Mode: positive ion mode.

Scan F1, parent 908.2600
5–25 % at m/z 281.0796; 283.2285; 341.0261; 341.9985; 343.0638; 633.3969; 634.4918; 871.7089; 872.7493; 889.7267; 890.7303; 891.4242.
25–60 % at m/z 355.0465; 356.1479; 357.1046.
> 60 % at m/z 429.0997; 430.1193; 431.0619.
Likely siloxane background ion. A better scan would help confirm this. Elutes at 24.3 min.

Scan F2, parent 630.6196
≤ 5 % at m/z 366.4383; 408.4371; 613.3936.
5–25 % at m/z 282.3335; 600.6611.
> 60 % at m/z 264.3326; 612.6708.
Best ion formula, uncertain: C42H80NO2+. A better scan would help confirm this. Some main peaks are unassigned, so the spectrum may be mixed. Elutes at 24.4 min.

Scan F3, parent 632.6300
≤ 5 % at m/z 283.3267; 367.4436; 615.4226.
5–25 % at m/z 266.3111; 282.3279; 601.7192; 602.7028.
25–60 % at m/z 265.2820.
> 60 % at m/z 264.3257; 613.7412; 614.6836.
Likely inorganic or metal-containing ion. A better scan would help confirm this. Elutes at 24.5 min.

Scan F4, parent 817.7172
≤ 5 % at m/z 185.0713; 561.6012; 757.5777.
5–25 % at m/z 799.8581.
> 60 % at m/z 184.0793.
Best ion formula, uncertain: C47H98N2O6P+. A better scan would help confirm this. Some main peaks are unassigned, so the spectrum may be mixed. Elutes at 24.5 min.

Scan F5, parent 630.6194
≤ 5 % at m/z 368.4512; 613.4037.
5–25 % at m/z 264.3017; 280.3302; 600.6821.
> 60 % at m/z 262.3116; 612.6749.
Ion formula C42H80NO2+; adduct and structure open. A better scan would help confirm this. Some main peaks are unassigned, so the spectrum may be mixed. Elutes at 24.6 min.

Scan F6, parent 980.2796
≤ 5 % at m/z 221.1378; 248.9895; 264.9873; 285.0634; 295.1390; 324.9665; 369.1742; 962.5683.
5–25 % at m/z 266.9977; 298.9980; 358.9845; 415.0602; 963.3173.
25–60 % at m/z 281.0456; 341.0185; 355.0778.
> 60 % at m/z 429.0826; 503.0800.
Likely siloxane background ion. A better scan would help confirm this. Elutes at 24.6 min.

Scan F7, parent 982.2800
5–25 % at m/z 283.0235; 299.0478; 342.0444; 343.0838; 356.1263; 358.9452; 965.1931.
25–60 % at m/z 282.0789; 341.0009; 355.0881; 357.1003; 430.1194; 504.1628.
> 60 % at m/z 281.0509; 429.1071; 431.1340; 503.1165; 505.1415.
Best ion formula, uncertain: C43H52NO25+. A better scan would help confirm this. Elutes at 24.6 min.
Peaks: m/z 281.0509 C9H13O10+ | m/z 341.0009 C9H9O14+ | m/z 342.0444 C10H14O13+• | m/z 343.0838 C21H13NO4+• | m/z 355.0881 C12H19O12+ | m/z 356.1263 C20H20O6+• | m/z 357.1003 C22H15NO4+• | m/z 429.1071 C21H19NO9+• | m/z 430.1194 C14H24NO14+ | m/z 431.1340 C22H23O9+ | m/z 505.1415 C17H29O17+

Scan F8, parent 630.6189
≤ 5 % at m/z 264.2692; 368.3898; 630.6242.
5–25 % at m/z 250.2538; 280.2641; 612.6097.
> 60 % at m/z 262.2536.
Tentatively the lipid Cer 42:2;O2 (C42H81NO3, [M+H-H2O]+). Elutes at 24.8 min.
Peaks: m/z 250.2538 C17H32N+ | m/z 262.2536 C18H32N+ | m/z 264.2692 C18H34N+ | m/z 280.2641 C18H34NO+ | m/z 612.6097 C42H78NO+ | m/z 630.6242 C42H80NO2+ (precursor)

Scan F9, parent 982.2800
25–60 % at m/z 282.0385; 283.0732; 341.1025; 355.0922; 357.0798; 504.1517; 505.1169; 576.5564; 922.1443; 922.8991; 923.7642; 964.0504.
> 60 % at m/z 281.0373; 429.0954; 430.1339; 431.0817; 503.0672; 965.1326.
Best ion formula, uncertain: C43H52NO25+. A better scan would help confirm this. Elutes at 24.8 min.
Peaks: m/z 281.0373 C8H11NO10+• | m/z 341.1025 C19H17O6+ | m/z 355.0922 C15H17NO9+• | m/z 430.1339 C18H24NO11+ | m/z 431.0817 C17H19O13+ | m/z 503.0672 C19H19O16+ | m/z 504.1517 C24H26NO11+ | m/z 505.1169 C30H19NO7+•

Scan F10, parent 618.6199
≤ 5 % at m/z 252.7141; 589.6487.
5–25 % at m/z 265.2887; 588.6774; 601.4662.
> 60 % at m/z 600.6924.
Likely inorganic or metal-containing ion. A better scan would help confirm this. Elutes at 24.9 min.

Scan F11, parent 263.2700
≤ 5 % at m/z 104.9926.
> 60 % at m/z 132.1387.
Best ion formula, uncertain: C14H35N2O2+. Elutes at 24.9 min.
Peaks: m/z 132.1387 C7H18NO+

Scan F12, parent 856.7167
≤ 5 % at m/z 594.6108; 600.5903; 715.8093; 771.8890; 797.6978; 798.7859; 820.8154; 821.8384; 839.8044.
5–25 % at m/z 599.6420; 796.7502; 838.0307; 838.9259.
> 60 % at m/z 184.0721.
Best ion formula, uncertain: C50H99NO7P+. A better scan would help confirm this. Elutes at 25.0 min.

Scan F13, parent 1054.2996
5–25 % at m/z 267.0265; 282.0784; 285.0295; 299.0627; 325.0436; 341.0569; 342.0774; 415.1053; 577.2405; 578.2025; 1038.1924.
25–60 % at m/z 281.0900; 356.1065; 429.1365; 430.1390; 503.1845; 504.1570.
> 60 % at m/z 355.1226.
Likely siloxane background ion. A better scan would help confirm this. Elutes at 25.0 min.

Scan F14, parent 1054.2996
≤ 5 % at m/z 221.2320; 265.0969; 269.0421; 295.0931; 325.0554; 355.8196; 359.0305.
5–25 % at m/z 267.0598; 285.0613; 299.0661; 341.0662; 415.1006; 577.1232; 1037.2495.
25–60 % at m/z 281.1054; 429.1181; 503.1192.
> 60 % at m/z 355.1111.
Likely siloxane background ion. A better scan would help confirm this. Elutes at 25.0 min.

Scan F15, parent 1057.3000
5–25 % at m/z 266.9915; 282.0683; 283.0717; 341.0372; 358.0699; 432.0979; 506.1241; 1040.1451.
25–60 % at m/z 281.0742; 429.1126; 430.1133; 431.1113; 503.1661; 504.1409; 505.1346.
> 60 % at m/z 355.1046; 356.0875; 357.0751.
Likely siloxane background ion. A better scan would help confirm this. Elutes at 25.1 min.

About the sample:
Sample origin: Homo sapiens
MS platform: LTQ Velos ETD
Method: LC-MS/MS lipidomics, positive mode
Material: blood plasma
Study: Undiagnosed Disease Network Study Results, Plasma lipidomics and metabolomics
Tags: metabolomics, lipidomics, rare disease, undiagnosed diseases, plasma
